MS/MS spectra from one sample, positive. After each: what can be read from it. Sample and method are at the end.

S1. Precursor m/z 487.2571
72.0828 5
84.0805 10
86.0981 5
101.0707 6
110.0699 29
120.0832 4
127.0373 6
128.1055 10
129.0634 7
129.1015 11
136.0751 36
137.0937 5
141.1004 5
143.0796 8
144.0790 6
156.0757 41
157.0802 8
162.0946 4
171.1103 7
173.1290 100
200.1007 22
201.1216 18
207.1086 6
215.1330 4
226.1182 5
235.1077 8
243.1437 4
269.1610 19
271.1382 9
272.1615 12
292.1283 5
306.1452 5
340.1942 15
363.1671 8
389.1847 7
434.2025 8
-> Low-mass fragments fit 173.1290 C8H17N2O2+, 101.0707 C4H9N2O+, 84.0805 C5H10N+. No confident formula. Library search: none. tR 202 s.

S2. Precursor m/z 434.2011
73.0295 19 C3H5O2+
85.0284 28 C4H5O2+
97.0285 20 C5H5O2+
105.0703 10 C8H9+
109.0269 8
110.0722 6
115.0392 14 C5H7O3+
120.0804 7
127.0388 18 C6H7O3+
129.1022 7
133.0494 24 C5H9O4+
134.0416 6
136.0731 10
145.0497 45 C6H9O4+
147.0421 37
153.0182 52 C7H5O4+
163.0594 5
171.0468 8
213.0863 6
273.0750 100
274.0789 17
431.2226 9
-> The ion is C19H32NO10+. Likely class: Organooxygen compounds. tR 203 s.

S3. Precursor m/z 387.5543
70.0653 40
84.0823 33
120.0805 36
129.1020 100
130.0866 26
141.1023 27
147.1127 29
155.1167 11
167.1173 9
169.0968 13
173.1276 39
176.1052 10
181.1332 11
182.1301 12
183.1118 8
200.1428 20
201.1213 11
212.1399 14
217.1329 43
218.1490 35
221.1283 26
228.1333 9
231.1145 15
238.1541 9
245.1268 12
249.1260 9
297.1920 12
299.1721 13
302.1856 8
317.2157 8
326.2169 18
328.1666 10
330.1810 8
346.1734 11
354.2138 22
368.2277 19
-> Low-mass fragments fit 147.1127 C6H15N2O2+, 130.0866 C6H12NO2+, 120.0805 C8H10N+, 70.0653 C4H8N+. No confident formula. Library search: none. tR 208 s.

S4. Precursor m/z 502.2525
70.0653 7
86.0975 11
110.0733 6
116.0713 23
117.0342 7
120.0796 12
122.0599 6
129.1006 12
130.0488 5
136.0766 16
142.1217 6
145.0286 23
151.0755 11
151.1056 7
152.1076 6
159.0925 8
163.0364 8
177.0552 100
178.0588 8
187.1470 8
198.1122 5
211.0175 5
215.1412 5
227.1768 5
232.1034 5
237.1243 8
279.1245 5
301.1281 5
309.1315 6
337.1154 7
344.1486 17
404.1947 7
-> Low-mass fragments fit 159.0925 C10H11N2+, 152.1076 C9H14NO+, 136.0766 C8H10NO+, 116.0713 C5H10NO2+, 70.0653 C4H8N+. No confident formula. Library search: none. tR 233 s.

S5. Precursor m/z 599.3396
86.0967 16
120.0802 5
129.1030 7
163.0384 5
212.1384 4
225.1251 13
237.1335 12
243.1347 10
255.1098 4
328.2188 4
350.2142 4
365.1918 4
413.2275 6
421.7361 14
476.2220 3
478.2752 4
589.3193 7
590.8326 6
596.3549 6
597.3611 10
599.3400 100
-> Low-mass fragments fit 129.1030 C6H13N2O+, 86.0967 C5H12N+. No confident formula. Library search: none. tR 280 s.

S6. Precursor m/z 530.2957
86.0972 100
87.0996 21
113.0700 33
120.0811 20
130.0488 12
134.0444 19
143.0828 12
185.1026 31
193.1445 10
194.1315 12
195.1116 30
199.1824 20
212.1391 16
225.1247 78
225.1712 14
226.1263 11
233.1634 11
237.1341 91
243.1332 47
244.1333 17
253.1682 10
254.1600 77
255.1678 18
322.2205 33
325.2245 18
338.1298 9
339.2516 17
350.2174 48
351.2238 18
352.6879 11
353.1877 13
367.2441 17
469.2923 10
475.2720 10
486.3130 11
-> Low-mass fragments fit 120.0811 C8H10N+, 86.0972 C5H12N+. No confident formula. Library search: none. tR 292 s.

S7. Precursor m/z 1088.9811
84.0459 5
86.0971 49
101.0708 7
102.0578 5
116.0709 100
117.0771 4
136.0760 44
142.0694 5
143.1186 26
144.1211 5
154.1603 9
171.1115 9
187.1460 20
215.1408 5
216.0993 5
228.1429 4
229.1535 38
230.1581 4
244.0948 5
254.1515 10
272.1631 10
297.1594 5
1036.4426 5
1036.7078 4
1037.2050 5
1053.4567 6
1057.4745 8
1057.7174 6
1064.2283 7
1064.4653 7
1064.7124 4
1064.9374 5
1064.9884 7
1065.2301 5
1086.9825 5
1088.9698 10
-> Low-mass fragments fit 143.1186 C7H15N2O+, 136.0760 C8H10NO+, 116.0709 C5H10NO2+, 101.0708 C4H9N2O+, 86.0971 C5H12N+. No confident formula. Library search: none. tR 323 s.

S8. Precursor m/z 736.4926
95.0853 7 C7H11+
109.1032 9
164.0122 8
256.8204 9
263.2349 10 C16H32NaO+
306.2791 13 C20H36NO+
337.2715 12 C19H38NaO3+
573.5051 5
595.4722 8
596.4811 5
599.5032 100 C37H68NaO4+
600.5115 17
611.4727 7
693.4467 11 C37H67NaO8P+
733.4545 17
734.4420 6
-> Likely formula C39H72NO8P ([M+Na]+, ion C39H72NNaO8P+). This scan alone may not settle the call. tR 524 s.

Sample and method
Source given for the study: food metagenome
Acquired on: maXis
Method: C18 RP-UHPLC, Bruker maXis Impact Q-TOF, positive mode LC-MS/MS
Material: food and beverage
Extract: ethanol
Study: Global Foodomics dataset 3500
MassIVE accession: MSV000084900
